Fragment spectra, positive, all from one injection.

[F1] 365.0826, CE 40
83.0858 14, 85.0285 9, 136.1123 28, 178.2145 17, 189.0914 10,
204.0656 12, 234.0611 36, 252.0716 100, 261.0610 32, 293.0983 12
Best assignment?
Formula candidates: C12H17N2O11+, score 0.22. Small ions: 136.1123 C9H14N+, 85.0285 C4H5O2+, 83.0858 C6H11+.

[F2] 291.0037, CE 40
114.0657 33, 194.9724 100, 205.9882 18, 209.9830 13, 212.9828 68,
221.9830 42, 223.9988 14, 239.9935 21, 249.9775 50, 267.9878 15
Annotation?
Likely inorganic or metal-containing ion.

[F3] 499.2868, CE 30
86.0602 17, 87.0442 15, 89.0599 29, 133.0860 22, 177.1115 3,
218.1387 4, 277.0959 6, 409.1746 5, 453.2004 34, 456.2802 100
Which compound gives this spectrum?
Precursor loses HNCO to 456.2802. Small ions: 133.0860 C6H13O3+, 89.0599 C4H9O2+, 87.0442 C4H7O2+, 86.0602 C4H8NO+. Possible markers: 133.0860 (polyethylene glycol unit), 89.0599 (polyethylene glycol unit).

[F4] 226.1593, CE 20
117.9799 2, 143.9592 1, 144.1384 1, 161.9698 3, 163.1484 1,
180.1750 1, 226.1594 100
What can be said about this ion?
Ion formula C16H20N+; adduct and structure open. A better scan would help confirm this.

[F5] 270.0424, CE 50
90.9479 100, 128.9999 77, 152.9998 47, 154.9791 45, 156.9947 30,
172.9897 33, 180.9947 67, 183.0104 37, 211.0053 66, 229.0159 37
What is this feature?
Probably not a sample metabolite as such: iron adduct ion, FeC10H16NO4+.

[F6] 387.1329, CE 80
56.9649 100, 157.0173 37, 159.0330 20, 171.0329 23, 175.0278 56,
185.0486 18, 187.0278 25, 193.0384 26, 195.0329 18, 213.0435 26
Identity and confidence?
Likely metal adduct ion. A better scan would help confirm this.

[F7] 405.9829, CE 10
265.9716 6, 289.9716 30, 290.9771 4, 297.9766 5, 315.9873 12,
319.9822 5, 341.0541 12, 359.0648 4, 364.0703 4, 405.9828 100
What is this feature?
Likely inorganic or metal-containing ion.

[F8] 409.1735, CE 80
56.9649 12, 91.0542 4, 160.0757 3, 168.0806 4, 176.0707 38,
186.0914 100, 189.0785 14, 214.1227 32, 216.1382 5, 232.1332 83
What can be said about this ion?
No annotation.

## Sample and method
Organism listed for the study: Homo sapiens
Title: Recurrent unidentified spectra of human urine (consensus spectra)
